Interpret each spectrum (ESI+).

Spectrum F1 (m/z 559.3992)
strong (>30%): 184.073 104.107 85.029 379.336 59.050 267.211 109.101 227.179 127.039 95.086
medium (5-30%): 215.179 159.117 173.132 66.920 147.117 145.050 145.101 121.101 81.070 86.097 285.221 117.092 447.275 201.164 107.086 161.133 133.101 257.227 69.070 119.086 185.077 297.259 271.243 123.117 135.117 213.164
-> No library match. Formula: undetermined. Precursor loses C6H12O6 to 379.336. Small ions: 161.133 C12H17+, 147.117 C11H15+, 145.101 C11H13+, 135.117 C10H15+, 133.101 C10H13+, 127.039 C6H7O3+, 123.117 C9H15+, 121.101 C9H13+, 119.086 C9H11+, 117.092 C6H13O2+, 109.101 C8H13+, 107.086 C8H11+, 104.107 C5H14NO+, 95.086 C7H11+, 86.097 C5H12N+, 85.029 C4H5O2+, 81.070 C6H9+, 69.070 C5H9+, 59.050 C3H7O+. Possible markers: 104.107 (choline). Observed at 1520 s.

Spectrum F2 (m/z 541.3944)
strong (>30%): 59.050 [C3H7O+]
medium (5-30%): 117.091 [C6H13O2+] 101.060 [C5H9O2+] 89.060 [C4H9O2+] 104.107 57.034 [C3H5O+] 57.071 [C4H9+]
weak (<5%): 86.097 133.086
-> Likely PPG (9), CC(O)COC(C)COC(C)COC(C)COC(C)COC(C)COC(C)COC(C)COC(C)CO or a close isomer (C27H56O10, [M+H]+). Class: Organooxygen compounds. Observed at 1520 s.
Chance of each structure for C27H56O10 [M+H]+: PPG (9), CC(O)COC(C)COC(C)COC(C)COC(C)COC(C)COC(C)COC(C)COC(C)CO, p=0.38 | not listed, p=0.62

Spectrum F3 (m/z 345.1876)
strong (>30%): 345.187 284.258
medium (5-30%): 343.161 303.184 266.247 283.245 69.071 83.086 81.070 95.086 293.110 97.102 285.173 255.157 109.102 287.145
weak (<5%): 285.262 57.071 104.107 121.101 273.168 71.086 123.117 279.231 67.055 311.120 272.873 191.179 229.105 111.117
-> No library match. Formula: undetermined. Small ions: 109.102 C8H13+, 97.102 C7H13+, 95.086 C7H11+, 83.086 C6H11+, 81.070 C6H9+, 69.071 C5H9+, 57.071 C4H9+. Observed at 1522 s.

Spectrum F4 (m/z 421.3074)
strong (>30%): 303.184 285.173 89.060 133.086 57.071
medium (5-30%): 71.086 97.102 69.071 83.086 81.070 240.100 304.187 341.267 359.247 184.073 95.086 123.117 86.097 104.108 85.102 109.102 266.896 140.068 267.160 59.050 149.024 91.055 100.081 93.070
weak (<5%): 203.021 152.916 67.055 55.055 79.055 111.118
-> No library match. Formula: undetermined. Small ions: 133.086 C6H13O3+, 123.117 C9H15+, 109.102 C8H13+, 104.108 C5H14NO+, 97.102 C7H13+, 95.086 C7H11+, 93.070 C7H9+, 91.055 C7H7+, 89.060 C4H9O2+, 86.097 C5H12N+, 85.102 C6H13+, 83.086 C6H11+, 81.070 C6H9+, 71.086 C5H11+, 69.071 C5H9+, 59.050 C3H7O+, 57.071 C4H9+. Possible markers: 133.086 (polyethylene glycol unit), 89.060 (polyethylene glycol unit). Observed at 1524 s.

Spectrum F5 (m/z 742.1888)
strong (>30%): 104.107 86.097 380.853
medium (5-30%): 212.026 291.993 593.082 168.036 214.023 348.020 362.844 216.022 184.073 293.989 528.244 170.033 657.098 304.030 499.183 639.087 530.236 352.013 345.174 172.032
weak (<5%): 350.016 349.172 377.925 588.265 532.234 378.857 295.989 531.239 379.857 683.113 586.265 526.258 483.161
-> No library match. Formula: undetermined. Small ions: 104.107 C5H14NO+, 86.097 C5H12N+. Possible markers: 104.107 (choline). Observed at 1528 s.

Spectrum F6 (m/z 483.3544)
strong (>30%): 59.050 [C3H7O+]
medium (5-30%): 117.091 [C6H13O2+] 101.060 [C5H9O2+] 89.060 [C4H9O2+] 133.086 [C6H13O3+] 311.259 104.107 57.034 [C3H5O+] 451.318 184.074
weak (<5%): 71.086 [C5H11+] 57.071 177.112 175.133 69.071 312.261 81.070
-> Likely PPG (8), CC(O)COC(C)COC(C)COC(C)COC(C)COC(C)COC(C)COC(C)CO or a close isomer (C24H50O9, [M+H]+). Class: Organooxygen compounds. Observed at 1529 s.
Chance of each structure for C24H50O9 [M+H]+: PPG (8), CC(O)COC(C)COC(C)COC(C)COC(C)COC(C)COC(C)COC(C)CO, p=0.25 | CC(O)COC(C)COC(C)COC(C)COCC(C)OCC(C)OCC(C)OCC(C)O, p=0.12 | not listed, p=0.63

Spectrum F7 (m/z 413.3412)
strong (>30%): 301.141 109.101 [C8H13+] 95.086 [C7H11+] 69.071 [C5H9+] 189.015 215.178 104.107 121.101 [C9H13+] 66.969 395.332 [C28H43O+] 81.071 [C6H9+] 311.189
medium (5-30%): 107.086 [C8H11+] 59.050 [C3H7O+] 171.005 161.133 [C12H17+] 57.071 [C4H9+] 111.117 [C8H15+] 135.117 [C10H15+] 83.086 [C6H11+] 119.086 [C9H11+] 201.164 [C15H21+] 184.073 97.102 [C7H13+] 199.148 [C15H19+] 67.055 [C5H7+] 105.070 [C8H9+] 111.081 [C7H11O+] 71.086 [C5H11+] 159.117 [C12H15+] 133.101 [C10H13+] 173.132 [C13H17+] 123.117 [C9H15+] 93.070 [C7H9+] 168.036 147.117 [C11H15+]
-> Composition C28H45O2+; not identified further. Observed at 1530 s.
Chance of each structure for C28H44O2 [M+H]+: 1alpha-hydroxyvitamin D2, C=C1C(=CC=C2CCCC3(C)C2CCC3C(C)C=CC(C)C(C)C)CC(O)CC1O, p=0.06 | 25-hydroxyvitamin D2, C=C1CCC(O)CC1=CC=C1CCCC2(C)C1CCC2C(C)C=CC(C)C(C)(C)O, p=0.06 | zymosterol intermediate 1b, CC(C)=CCCC(C)C1CCC2C3=C(CCC21C)C1(C)CCC(O)C(C=O)C1CC3, p=0.05 | C=C1CC(=C)C(O)CC1=CC=C1CCCC2(C)C1CCC2C(C)CCCC(C)(C)O, p=0.03 | not listed, p=0.80

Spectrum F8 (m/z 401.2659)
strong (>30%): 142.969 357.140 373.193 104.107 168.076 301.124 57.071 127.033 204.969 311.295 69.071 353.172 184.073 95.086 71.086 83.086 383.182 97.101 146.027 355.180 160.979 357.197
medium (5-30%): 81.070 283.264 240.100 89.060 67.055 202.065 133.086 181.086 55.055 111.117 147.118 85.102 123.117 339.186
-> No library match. Formula: undetermined. Small ions: 147.118 C11H15+, 123.117 C9H15+, 111.117 C8H15+, 104.107 C5H14NO+, 97.101 C7H13+, 95.086 C7H11+, 89.060 C4H9O2+, 85.102 C6H13+, 83.086 C6H11+, 81.070 C6H9+, 71.086 C5H11+, 69.071 C5H9+, 67.055 C5H7+, 57.071 C4H9+, 55.055 C4H7+. Possible markers: 104.107 (choline), 89.060 (polyethylene glycol unit). Observed at 1531 s.

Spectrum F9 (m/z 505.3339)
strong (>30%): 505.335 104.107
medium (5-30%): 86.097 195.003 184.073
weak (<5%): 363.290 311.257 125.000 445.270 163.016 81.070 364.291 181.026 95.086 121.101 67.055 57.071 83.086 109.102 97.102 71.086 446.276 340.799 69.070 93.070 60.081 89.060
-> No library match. Formula: undetermined. Small ions: 121.101 C9H13+, 104.107 C5H14NO+, 95.086 C7H11+, 86.097 C5H12N+, 81.070 C6H9+, 67.055 C5H7+, 57.071 C4H9+. Possible markers: 104.107 (choline). Observed at 1532 s.

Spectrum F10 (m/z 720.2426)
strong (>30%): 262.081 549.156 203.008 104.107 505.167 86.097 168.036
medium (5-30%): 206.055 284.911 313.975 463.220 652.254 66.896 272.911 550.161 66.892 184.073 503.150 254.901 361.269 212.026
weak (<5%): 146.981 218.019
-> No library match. Formula: undetermined. Small ions: 104.107 C5H14NO+, 86.097 C5H12N+. Possible markers: 104.107 (choline). Observed at 1532 s.

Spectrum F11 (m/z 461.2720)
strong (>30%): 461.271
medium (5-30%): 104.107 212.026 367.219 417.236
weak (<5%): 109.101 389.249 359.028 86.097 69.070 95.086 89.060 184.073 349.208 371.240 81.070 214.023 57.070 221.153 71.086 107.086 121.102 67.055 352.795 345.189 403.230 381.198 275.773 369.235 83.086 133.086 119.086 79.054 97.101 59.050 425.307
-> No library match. Formula: undetermined. Small ions: 133.086 C6H13O3+, 121.102 C9H13+, 119.086 C9H11+, 109.101 C8H13+, 107.086 C8H11+, 104.107 C5H14NO+, 97.101 C7H13+, 95.086 C7H11+, 89.060 C4H9O2+, 86.097 C5H12N+, 83.086 C6H11+, 81.070 C6H9+, 79.054 C6H7+, 71.086 C5H11+, 69.070 C5H9+, 67.055 C5H7+, 59.050 C3H7O+, 57.070 C4H9+. Possible markers: 104.107 (choline), 89.060 (polyethylene glycol unit). Observed at 1532 s.

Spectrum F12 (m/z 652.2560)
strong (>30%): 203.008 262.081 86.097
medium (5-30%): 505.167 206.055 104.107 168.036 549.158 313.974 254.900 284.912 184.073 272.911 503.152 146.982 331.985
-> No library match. Formula: undetermined. Small ions: 104.107 C5H14NO+, 86.097 C5H12N+. Possible markers: 104.107 (choline). Observed at 1533 s.

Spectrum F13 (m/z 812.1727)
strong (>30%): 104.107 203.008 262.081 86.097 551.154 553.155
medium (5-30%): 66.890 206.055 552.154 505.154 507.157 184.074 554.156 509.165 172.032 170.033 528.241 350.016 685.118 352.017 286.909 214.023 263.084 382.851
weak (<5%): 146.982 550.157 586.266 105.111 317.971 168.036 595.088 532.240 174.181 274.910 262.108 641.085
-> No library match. Formula: undetermined. Small ions: 104.107 C5H14NO+, 86.097 C5H12N+. Possible markers: 104.107 (choline). Observed at 1534 s.

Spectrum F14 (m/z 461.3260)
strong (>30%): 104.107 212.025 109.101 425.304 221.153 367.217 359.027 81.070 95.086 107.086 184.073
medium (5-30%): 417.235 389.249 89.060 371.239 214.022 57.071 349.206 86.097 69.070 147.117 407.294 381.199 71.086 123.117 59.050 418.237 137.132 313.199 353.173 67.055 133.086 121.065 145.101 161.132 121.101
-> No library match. Formula: undetermined. Small ions: 147.117 C11H15+, 145.101 C11H13+, 137.132 C10H17+, 133.086 C6H13O3+, 123.117 C9H15+, 121.101 C9H13+, 121.065 C8H9O+, 109.101 C8H13+, 107.086 C8H11+, 104.107 C5H14NO+, 95.086 C7H11+, 89.060 C4H9O2+, 86.097 C5H12N+, 81.070 C6H9+, 71.086 C5H11+, 69.070 C5H9+, 67.055 C5H7+, 59.050 C3H7O+, 57.071 C4H9+. Possible markers: 104.107 (choline), 89.060 (polyethylene glycol unit). Observed at 1534 s.

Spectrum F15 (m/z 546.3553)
strong (>30%): 184.073 [C5H15NO4P+] 104.107 [C5H14NO+]
medium (5-30%): 86.097 [C5H12N+]
weak (<5%): 486.267 528.345 [C28H51NO6P+] 60.082
-> Probably LPC 20:3, C28H52NO7P, as [M+H]+. Observed at 1535 s.

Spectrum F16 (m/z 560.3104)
strong (>30%): 104.107 [C5H14NO+] 184.073 86.097 [C5H12N+]
medium (5-30%): 59.050 [C3H7O+] 89.060 95.086 [C7H11+] 105.110 85.029 [C4H5O2+]
weak (<5%): 185.077 311.258 117.092 60.081 461.273 57.071 221.949 129.052 71.086 97.102
-> Probably LPC 18:1, C26H52NO7P, as [M+K]+. Observed at 1535 s.

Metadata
Source: Bathymodiolus azoricus
MS platform: Q Exactive
Preparation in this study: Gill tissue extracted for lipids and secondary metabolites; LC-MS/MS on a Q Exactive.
Material: gill tissue
Dataset: Bathymodiolus comp
